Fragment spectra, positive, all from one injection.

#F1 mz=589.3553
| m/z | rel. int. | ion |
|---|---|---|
| 85.0974 | 8 |  |
| 89.0591 | 19 | C4H9O2+ |
| 121.0606 | 7 |  |
| 227.2016 | 30 |  |
| 228.2025 | 11 |  |
| 232.1265 | 9 |  |
| 274.1557 | 6 |  |
| 289.1803 | 5 | C18H25O3+ |
| 349.1832 | 6 |  |
| 363.1652 | 40 | C16H27O9+ |
| 364.1692 | 10 |  |
| 366.1939 | 5 |  |
| 389.1791 | 11 | C16H30NaO9+ |
| 407.1936 | 11 |  |
| 531.3506 | 61 |  |
| 532.3564 | 20 |  |
| 584.3623 | 9 |  |
| 586.4088 | 13 |  |
| 587.4534 | 5 |  |
| 589.3569 | 999 | precursor |
-> Tentatively CCCCCCCCCCCC(=O)OCCOCCOCCOCCOCCOCCOCCOCC(=O)O or a related isomer (C28H54O11, [M+Na]+). A better scan would help confirm this. Observed at 374 s.
Chance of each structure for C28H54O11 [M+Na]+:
  CCCCCCCCCCCC(=O)OCCOCCOCCOCCOCCOCCOCCOCC(=O)O (0.65)
  none of these (0.35)

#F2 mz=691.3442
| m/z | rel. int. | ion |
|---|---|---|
| 117.0683 | 96 |  |
| 123.0662 | 112 |  |
| 133.0863 | 74 |  |
| 173.1340 | 77 |  |
| 187.1314 | 67 | C10H19O3+ |
| 243.1577 | 103 |  |
| 256.1303 | 87 |  |
| 296.8632 | 122 |  |
| 312.0366 | 103 |  |
| 342.0888 | 71 |  |
| 351.2743 | 100 | C18H39O6+ |
| 353.1156 | 74 |  |
| 357.1656 | 999 | C19H26NaO5+ |
| 358.1657 | 93 |  |
| 415.4832 | 67 |  |
| 445.1785 | 74 |  |
| 476.1302 | 87 |  |
| 496.1162 | 67 |  |
| 535.0818 | 106 |  |
| 589.3091 | 77 | C34H46NaO7+ |
| 610.7648 | 103 |  |
| 614.5333 | 77 |  |
| 646.4486 | 67 |  |
| 648.3517 | 106 |  |
| 649.9789 | 71 |  |
| 666.9865 | 90 |  |
| 685.0352 | 80 |  |
| 689.4160 | 90 |  |
-> Tentative composition C38H52NaO10+. Observed at 227 s.

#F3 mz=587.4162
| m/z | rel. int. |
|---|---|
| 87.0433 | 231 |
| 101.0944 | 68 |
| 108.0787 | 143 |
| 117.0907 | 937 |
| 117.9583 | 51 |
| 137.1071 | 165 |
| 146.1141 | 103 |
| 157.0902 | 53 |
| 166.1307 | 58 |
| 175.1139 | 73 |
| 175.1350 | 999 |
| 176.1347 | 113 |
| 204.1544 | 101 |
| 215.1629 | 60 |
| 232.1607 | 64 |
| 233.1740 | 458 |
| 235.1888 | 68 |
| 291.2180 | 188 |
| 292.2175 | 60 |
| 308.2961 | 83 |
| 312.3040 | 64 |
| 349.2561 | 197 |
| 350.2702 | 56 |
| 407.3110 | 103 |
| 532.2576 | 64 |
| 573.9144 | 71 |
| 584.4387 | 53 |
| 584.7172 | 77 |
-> Low-mass fragments fit 137.1071 C8H13N2+, 87.0433 C4H7O2+. No confident formula. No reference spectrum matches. Observed at 552 s.

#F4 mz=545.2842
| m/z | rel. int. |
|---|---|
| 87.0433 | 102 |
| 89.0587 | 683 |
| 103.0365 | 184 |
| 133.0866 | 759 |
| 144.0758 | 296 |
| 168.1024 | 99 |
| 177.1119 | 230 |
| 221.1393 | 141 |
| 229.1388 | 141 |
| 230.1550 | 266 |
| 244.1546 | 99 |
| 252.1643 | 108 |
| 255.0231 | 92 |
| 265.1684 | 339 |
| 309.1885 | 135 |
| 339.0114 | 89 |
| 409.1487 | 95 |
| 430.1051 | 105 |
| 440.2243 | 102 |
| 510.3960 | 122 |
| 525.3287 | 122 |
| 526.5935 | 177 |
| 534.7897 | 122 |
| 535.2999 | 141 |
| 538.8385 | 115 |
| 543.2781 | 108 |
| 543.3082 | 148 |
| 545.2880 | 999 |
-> Low-mass fragments fit 168.1024 C9H14NO2+, 144.0758 C5H10N3O2+, 133.0866 C6H13O3+, 89.0587 C4H9O2+, 87.0433 C4H7O2+. Often a marker: 133.0866 (polyethylene glycol unit), 89.0587 (polyethylene glycol unit); isomers are possible. No confident formula. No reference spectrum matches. Observed at 209 s.

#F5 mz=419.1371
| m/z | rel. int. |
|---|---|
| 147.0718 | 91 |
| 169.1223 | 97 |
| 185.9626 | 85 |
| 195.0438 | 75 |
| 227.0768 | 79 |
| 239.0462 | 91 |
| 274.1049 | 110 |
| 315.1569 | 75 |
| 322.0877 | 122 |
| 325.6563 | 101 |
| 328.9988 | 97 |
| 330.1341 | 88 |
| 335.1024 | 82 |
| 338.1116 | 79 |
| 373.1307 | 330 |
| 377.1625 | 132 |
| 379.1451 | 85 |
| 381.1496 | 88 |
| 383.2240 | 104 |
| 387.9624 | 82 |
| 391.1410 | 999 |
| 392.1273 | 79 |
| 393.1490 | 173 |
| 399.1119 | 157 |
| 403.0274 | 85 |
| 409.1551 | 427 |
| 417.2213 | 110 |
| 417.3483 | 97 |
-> Precursor loses CO to 391.1410, CH2O2 to 373.1307. No confident formula. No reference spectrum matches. Observed at 226 s.

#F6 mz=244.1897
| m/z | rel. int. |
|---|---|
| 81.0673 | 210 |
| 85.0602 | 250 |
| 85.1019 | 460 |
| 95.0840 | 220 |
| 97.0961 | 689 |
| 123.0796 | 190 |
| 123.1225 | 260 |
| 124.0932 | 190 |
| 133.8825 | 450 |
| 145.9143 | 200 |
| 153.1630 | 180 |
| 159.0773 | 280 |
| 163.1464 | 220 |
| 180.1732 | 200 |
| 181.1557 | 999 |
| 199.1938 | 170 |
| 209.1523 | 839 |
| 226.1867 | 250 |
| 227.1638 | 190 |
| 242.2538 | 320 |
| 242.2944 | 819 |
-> Tentative composition C13H26NO3+. Observed at 457 s.

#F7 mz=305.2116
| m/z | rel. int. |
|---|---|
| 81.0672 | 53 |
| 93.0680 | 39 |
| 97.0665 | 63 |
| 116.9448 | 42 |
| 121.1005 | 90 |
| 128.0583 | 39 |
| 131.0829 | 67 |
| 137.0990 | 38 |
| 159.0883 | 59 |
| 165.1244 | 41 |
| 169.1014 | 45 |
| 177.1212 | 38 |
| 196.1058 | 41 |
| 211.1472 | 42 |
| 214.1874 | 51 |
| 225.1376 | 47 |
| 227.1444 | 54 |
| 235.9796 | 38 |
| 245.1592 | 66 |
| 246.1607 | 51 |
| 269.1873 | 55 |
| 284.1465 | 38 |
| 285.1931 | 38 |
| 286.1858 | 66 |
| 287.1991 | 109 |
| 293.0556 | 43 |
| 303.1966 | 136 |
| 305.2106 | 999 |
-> The ion is C19H29O3+. Observed at 224 s.

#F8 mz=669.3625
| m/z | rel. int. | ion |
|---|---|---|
| 179.1049 | 76 |  |
| 183.1159 | 46 | C14H15+ |
| 193.1277 | 60 |  |
| 208.1678 | 43 |  |
| 229.1587 | 60 | C16H21O+ |
| 271.1706 | 191 |  |
| 273.1449 | 65 |  |
| 274.8382 | 54 |  |
| 289.1792 | 245 | C18H25O3+ |
| 290.1843 | 135 |  |
| 333.1467 | 56 | C22H21O3+ |
| 335.1863 | 999 | C19H27O5+ |
| 336.1838 | 418 |  |
| 337.1899 | 59 |  |
| 667.3952 | 42 |  |
-> Tentative composition C38H53O10+. This ion alone may not settle the call. Observed at 227 s.

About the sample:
Species: Homo sapiens
Mass spectrometer: maXis
Study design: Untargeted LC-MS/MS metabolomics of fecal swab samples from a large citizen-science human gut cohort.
Material: feces
Clinical group: healthy
Extract: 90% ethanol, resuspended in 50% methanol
Dataset: AmericanGut3K dataset
